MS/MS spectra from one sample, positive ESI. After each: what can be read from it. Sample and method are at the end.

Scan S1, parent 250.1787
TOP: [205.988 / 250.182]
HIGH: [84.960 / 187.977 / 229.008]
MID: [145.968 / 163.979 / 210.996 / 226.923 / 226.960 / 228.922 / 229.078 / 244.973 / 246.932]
Tentative composition C15H24NO2+. This scan alone may not settle the call. Much of the strong signal is not assigned to this ion. RT 35 s.

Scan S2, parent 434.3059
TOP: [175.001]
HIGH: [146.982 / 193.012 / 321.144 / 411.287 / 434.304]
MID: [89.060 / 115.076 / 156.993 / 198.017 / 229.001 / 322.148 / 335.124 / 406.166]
Low-mass fragments fit 115.076 C6H11O2+, 89.060 C4H9O2+. RT 35 s.

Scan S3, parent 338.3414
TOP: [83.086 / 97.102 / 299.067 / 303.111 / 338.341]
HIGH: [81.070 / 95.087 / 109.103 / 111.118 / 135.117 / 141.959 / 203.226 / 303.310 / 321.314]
Composition C22H44NO+; not identified further. RT 45 s.

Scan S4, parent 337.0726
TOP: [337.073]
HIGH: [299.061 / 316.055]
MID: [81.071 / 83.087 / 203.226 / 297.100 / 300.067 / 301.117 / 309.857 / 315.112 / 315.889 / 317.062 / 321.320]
Unknown. RT 52 s.

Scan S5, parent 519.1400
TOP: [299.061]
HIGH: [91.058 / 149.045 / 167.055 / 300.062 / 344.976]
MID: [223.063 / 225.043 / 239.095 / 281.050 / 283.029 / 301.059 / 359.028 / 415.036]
Reads as siloxane background ion. RT 49 s.

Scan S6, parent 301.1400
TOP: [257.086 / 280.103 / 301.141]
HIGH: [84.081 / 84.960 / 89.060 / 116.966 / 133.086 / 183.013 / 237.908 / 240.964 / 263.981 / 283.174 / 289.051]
Low-mass fragments fit 89.060 C4H9O2+, 84.081 C5H10N+. Often a marker: 89.060 (polyethylene glycol unit), 84.081 (lysine or pipecolate immonium); isomers are possible. RT 44 s.

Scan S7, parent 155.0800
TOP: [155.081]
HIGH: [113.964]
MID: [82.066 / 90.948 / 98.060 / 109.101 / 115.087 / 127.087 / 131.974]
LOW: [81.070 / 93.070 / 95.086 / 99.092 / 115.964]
Low-mass fragments fit 115.087 C5H11N2O+, 99.092 C5H11N2+, 98.060 C5H8NO+. RT 44 s.

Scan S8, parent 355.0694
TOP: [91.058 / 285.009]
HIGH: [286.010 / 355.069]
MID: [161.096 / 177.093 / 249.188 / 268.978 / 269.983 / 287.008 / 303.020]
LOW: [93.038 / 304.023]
Reads as siloxane background ion. RT 47 s.

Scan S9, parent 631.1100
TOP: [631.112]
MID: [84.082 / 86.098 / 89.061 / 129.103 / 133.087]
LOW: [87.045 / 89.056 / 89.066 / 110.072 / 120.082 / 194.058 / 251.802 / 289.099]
Low-mass fragments fit 133.087 C6H13O3+, 87.045 C4H7O2+, 84.082 C5H10N+. Often a marker: 133.087 (polyethylene glycol unit), 84.082 (lysine or pipecolate immonium); isomers are possible. RT 41 s.

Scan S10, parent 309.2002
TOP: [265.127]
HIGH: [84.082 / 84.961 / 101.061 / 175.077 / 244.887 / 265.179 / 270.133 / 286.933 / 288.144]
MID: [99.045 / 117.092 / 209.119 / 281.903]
Low-mass fragments fit 99.045 C5H7O2+, 84.082 C5H10N+. Often a marker: 84.082 (lysine or pipecolate immonium); isomers are possible. RT 47 s.

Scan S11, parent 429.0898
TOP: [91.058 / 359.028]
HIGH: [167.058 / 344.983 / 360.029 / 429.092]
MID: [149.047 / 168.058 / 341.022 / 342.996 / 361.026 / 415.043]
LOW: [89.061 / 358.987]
Reads as siloxane background ion. RT 53 s.

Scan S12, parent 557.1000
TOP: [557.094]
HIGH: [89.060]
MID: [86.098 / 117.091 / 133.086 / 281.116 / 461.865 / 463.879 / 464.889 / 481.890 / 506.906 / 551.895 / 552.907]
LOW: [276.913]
Low-mass fragments fit 117.091 C6H13O2+, 89.060 C4H9O2+. Often a marker: 89.060 (polyethylene glycol unit); isomers are possible. RT 34 s.

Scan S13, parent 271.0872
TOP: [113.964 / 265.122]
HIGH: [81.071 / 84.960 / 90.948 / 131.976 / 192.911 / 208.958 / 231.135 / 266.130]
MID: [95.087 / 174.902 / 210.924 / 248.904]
Low-mass fragments fit 81.071 C6H9+. RT 47 s.

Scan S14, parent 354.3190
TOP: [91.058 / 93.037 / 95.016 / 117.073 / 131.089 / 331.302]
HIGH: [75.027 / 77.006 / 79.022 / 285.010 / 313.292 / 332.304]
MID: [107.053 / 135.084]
Unassigned. RT 38 s.

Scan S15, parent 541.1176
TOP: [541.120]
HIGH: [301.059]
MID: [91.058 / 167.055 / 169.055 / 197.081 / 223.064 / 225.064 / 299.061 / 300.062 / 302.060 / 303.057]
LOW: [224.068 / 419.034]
Not annotated. RT 40 s.

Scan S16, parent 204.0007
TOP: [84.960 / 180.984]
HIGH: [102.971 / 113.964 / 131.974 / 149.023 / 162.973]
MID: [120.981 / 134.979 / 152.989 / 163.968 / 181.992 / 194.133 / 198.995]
Reads as inorganic or metal-containing ion. RT 36 s.

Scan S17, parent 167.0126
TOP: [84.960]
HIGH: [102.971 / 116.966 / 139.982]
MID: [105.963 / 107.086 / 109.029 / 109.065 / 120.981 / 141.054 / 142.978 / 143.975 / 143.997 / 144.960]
Reads as inorganic or metal-containing ion. RT 50 s.

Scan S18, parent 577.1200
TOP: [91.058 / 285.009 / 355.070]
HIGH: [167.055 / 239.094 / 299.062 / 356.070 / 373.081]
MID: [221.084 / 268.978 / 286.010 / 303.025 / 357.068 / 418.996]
Reads as siloxane background ion. RT 55 s.

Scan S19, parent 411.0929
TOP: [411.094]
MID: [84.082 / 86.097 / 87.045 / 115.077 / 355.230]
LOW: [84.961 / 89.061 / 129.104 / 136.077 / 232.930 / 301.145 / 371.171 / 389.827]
Low-mass fragments fit 136.077 C8H10NO+, 86.097 C5H12N+, 84.082 C5H10N+. Often a marker: 136.077 (tyrosine immonium), 86.097 (leucine or isoleucine immonium), 84.082 (lysine or pipecolate immonium); isomers are possible. RT 43 s.

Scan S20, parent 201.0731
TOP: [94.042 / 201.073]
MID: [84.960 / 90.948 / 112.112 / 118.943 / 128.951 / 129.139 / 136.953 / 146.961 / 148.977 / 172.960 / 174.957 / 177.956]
No annotation. RT 56 s.

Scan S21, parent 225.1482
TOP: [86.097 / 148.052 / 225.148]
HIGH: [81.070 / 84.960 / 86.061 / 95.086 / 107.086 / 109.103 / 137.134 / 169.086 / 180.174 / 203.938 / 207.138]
Mass differences fit H2O to 207.138, C4H8 to 169.086. Low-mass fragments fit 107.086 C8H11+, 95.086 C7H11+, 86.097 C5H12N+, 81.070 C6H9+. Often a marker: 86.097 (leucine or isoleucine immonium); isomers are possible. RT 48 s.

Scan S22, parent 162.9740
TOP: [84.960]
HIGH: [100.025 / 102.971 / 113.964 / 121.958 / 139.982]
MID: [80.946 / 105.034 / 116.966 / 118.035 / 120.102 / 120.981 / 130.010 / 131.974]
Reads as inorganic or metal-containing ion. RT 36 s.

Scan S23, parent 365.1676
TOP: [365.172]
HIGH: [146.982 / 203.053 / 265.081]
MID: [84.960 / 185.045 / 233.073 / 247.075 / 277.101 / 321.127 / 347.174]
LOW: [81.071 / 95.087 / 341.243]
Unknown. RT 34 s.

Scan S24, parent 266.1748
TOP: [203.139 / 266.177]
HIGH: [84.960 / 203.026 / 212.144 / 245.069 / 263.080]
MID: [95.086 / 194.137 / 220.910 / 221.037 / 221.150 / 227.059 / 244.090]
Tentative composition C15H24NO3+. Much of the strong signal is not assigned to this ion. RT 34 s.

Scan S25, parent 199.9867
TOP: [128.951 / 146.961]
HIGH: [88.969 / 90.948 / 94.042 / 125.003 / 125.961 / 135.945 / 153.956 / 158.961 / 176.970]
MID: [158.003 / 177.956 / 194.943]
Reads as inorganic or metal-containing ion. RT 46 s.

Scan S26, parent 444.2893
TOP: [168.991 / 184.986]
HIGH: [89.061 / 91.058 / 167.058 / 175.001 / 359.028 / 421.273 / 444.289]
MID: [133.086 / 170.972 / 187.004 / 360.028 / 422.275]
Not annotated. RT 38 s.

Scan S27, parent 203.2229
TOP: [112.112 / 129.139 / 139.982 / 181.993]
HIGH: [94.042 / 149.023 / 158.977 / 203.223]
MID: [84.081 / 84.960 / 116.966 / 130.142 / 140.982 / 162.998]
Tentatively Spermine, NCCCNCCCCNCCCN (C10H26N4, [M+H]+). Much of the strong signal is not assigned to this ion. RT 47 s.

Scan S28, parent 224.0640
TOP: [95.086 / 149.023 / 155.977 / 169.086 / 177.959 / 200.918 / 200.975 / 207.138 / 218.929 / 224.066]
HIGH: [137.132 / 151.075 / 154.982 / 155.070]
Unassigned. RT 52 s.

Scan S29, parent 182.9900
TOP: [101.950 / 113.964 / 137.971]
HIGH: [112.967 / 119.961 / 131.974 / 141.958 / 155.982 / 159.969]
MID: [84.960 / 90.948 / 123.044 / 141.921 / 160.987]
Reads as inorganic or metal-containing ion. RT 33 s.

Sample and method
Mass spectrometer: Q Exactive
Sample: run type: blank
Data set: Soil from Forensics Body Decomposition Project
Tags: Corpse, Swab, Decomposition
